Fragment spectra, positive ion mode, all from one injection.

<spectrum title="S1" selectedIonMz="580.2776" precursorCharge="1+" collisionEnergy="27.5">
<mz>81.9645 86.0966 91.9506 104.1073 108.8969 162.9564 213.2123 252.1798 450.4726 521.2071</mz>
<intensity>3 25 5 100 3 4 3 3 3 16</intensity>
<assignment>"" "C5H12N+" "" "C5H14NO+" "" "" "" "" "" "C25H39KO7P+ loss of C3H9N"</assignment>
</spectrum>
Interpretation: A weak lead: LPC 20:5, C28H48NO7P, [M+K]+. RT 2.2 min.

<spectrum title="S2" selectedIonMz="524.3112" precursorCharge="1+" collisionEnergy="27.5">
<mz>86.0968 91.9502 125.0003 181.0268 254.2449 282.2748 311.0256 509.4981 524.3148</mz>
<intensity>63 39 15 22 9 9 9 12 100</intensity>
<assignment>"C5H12N+" "" "C2H6O4P+" "C5H10O5P+" "" "" "" "" "C28H47NO6P+ (precursor)"</assignment>
</spectrum>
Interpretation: Tentative composition C28H47NO6P+. This ion alone may not settle the call. RT 2.2 min.

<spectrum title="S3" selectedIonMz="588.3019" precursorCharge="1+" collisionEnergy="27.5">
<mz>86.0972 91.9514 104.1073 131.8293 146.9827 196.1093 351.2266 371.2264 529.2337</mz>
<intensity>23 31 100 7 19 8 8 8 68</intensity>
<assignment>"C5H12N+" "" "C5H14NO+" "" "C2H5NaO4P+" "" "" "" "C27H39NaO7P+ loss of C3H9N"</assignment>
</spectrum>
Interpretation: A weak lead: LPC 22:7, C30H48NO7P, [M+Na]+. RT 2.2 min.

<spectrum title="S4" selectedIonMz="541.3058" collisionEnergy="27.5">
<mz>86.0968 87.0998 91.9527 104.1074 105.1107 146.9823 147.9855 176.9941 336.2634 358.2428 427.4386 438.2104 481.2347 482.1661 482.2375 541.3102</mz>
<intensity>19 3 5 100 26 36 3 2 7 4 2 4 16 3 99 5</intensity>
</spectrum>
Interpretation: A weak lead: LPC 18:3, C26H48NO7P, [M+Na]+. The selected precursor is its M+1 isotope peak. RT 2.3 min.

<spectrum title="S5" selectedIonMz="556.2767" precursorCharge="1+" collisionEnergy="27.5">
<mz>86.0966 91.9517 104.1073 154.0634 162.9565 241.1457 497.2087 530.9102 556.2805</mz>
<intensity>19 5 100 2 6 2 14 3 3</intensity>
<assignment>"C5H12N+" "" "C5H14NO+" "" "C2H5KO4P+" "" "C23H39KO7P+ loss of C3H9N" "" "C26H48KNO7P+ (precursor)"</assignment>
</spectrum>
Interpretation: Likely the lipid LPC 18:3 (C26H48NO7P, [M+K]+). RT 2.3 min.

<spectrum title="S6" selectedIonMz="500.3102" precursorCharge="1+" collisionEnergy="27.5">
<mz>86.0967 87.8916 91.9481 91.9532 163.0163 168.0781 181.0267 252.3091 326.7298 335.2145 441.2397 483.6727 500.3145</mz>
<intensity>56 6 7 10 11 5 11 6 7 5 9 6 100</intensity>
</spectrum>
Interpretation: Mass differences fit C3H9N to 441.2397. By mass alone: 86.0967 C5H12N+. Candidate ion formulas, none certain: C26H47NO6P+ (score 0.10, explains 58%). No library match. RT 2.3 min.

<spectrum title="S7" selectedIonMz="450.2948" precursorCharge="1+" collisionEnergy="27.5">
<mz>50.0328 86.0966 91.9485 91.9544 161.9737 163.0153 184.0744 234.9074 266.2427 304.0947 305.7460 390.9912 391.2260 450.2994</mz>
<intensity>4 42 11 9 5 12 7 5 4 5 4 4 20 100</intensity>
<assignment>"" "C5H12N+" "" "" "" "C5H8O4P+" "C5H15NO4P+" "" "" "" "" "" "C19H36O6P+ loss of C3H9N" "C22H45NO6P+ (precursor)"</assignment>
</spectrum>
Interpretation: Ion formula C22H45NO6P+; adduct and structure open. Class: Glycerophospholipids. This scan alone may not settle the call. RT 2.3 min.

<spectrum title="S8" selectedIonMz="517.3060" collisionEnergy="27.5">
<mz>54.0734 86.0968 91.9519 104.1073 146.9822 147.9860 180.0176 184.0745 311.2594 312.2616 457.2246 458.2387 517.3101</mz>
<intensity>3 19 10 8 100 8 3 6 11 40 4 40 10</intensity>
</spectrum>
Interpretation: By mass alone: 104.1073 C5H14NO+, 86.0968 C5H12N+. No formula scored well. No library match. RT 2.3 min.

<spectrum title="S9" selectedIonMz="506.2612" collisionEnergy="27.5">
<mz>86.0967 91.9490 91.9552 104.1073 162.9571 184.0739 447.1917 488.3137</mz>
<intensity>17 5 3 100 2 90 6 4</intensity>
<assignment>"C5H12N+" "" "" "C5H14NO+" "" "" "C19H37KO7P+ loss of C3H9N" ""</assignment>
</spectrum>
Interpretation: A weak lead: LPC 14:0, C22H46NO7P, [M+K]+. This scan alone may not settle the call. The spectrum may be mixed. RT 2.3 min.

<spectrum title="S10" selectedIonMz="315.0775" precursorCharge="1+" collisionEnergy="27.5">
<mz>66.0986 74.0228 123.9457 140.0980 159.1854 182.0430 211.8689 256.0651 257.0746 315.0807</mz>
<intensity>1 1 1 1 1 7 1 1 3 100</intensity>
<assignment>"" "C2H4NO2+" "" "" "" "C6H9NNaO4+ loss of C4H7NO4" "" "" "C8H14N2NaO6+ loss of C2H2O2" "C10H16N2NaO8+ (precursor)"</assignment>
</spectrum>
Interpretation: [M+Na]+ of C10H16N2O8; best candidate, uncertain: EDTA, O=C(O)CN(CCN(CC(=O)O)CC(=O)O)CC(=O)O. RT 2.3 min.
Candidates for C10H16N2O8 [M+Na]+, with the chance of each: EDTA, O=C(O)CN(CCN(CC(=O)O)CC(=O)O)CC(=O)O (0.56); something else (0.44)

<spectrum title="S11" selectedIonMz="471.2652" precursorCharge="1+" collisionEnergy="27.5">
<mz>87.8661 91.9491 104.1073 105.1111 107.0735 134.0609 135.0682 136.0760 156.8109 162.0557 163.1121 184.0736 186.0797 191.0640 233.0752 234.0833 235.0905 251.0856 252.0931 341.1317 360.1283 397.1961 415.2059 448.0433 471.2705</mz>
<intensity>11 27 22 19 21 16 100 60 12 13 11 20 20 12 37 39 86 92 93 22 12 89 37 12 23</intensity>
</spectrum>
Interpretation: Mass differences fit C4H8 to 415.2059. By mass alone: 104.1073 C5H14NO+. No formula scored well. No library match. RT 2.4 min.

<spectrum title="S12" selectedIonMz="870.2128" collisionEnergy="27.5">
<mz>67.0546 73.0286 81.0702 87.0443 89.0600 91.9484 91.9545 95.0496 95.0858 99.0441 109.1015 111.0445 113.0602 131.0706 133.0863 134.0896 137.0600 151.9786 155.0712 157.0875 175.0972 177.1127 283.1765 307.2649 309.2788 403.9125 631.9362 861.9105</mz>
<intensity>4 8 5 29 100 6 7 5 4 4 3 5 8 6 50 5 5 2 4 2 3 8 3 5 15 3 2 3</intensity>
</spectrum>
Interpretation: By mass alone: 89.0600 C4H9O2+, 87.0443 C4H7O2+, 81.0702 C6H9+, 73.0286 C3H5O2+. No formula scored well. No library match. The spectrum may be mixed. RT 2.4 min.

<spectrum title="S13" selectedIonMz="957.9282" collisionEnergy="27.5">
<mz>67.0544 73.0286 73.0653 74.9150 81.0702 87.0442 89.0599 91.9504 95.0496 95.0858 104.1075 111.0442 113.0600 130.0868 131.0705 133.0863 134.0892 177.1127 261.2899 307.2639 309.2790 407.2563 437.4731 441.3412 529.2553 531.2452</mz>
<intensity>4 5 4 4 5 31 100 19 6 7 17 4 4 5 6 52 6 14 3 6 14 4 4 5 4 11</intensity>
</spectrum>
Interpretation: By mass alone: 104.1075 C5H14NO+, 95.0858 C7H11+, 89.0599 C4H9O2+, 87.0442 C4H7O2+. No formula scored well. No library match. RT 2.4 min.

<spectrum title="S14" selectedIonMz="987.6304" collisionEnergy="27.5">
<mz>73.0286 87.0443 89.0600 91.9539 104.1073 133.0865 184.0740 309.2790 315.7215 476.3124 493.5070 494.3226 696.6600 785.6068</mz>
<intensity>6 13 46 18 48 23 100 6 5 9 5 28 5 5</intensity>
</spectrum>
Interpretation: By mass alone: 104.1073 C5H14NO+, 89.0600 C4H9O2+, 87.0443 C4H7O2+, 73.0286 C3H5O2+. No formula scored well. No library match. RT 2.4 min.

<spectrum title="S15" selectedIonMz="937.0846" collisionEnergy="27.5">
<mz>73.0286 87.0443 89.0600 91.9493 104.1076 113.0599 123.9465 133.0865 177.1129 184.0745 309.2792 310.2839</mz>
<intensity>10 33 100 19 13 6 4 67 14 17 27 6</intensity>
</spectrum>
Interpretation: By mass alone: 104.1076 C5H14NO+, 89.0600 C4H9O2+, 87.0443 C4H7O2+, 73.0286 C3H5O2+. No formula scored well. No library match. The spectrum may be mixed. RT 2.4 min.

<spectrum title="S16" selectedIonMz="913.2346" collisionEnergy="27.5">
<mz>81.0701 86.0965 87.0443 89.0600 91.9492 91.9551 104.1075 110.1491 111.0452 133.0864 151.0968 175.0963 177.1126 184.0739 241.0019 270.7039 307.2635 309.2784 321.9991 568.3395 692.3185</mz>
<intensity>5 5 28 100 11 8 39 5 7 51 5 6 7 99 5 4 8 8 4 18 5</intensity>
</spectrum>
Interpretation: By mass alone: 111.0452 C6H7O2+, 104.1075 C5H14NO+, 89.0600 C4H9O2+, 87.0443 C4H7O2+, 86.0965 C5H12N+. No formula scored well. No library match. The spectrum may be mixed. RT 2.4 min.

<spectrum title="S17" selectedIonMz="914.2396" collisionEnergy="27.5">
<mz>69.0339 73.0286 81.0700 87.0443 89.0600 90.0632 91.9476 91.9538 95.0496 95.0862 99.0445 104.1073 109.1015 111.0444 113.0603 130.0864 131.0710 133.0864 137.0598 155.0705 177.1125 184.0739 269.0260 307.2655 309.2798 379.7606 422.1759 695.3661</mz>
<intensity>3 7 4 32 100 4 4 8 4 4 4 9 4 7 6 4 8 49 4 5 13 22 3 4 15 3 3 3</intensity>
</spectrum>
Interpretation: By mass alone: 104.1073 C5H14NO+, 89.0600 C4H9O2+, 87.0443 C4H7O2+, 73.0286 C3H5O2+. No formula scored well. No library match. The spectrum may be mixed. RT 2.4 min.

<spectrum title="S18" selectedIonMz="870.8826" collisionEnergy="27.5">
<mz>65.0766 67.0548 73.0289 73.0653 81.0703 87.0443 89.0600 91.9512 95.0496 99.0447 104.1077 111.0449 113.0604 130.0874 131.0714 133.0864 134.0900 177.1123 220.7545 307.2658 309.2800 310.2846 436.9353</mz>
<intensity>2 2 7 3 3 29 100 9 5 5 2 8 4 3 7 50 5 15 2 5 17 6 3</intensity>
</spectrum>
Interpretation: By mass alone: 131.0714 C6H11O3+, 111.0449 C6H7O2+, 89.0600 C4H9O2+, 87.0443 C4H7O2+, 73.0289 C3H5O2+. No formula scored well. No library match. The spectrum may be mixed. RT 2.4 min.

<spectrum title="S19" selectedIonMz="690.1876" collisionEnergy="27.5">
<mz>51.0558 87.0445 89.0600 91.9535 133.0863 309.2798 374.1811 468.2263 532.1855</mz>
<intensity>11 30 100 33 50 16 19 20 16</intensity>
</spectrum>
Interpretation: By mass alone: 89.0600 C4H9O2+, 87.0445 C4H7O2+. No formula scored well. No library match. The spectrum may be mixed. RT 2.4 min.

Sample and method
Organism: Mus musculus
Mass spectrometer: Thermo Q Exactive Orbitrap
Material: blood plasma
Treatment: vehicle
Medium: control diet
Sample metadata: sample source: Plasma; diet: ctrl
Study: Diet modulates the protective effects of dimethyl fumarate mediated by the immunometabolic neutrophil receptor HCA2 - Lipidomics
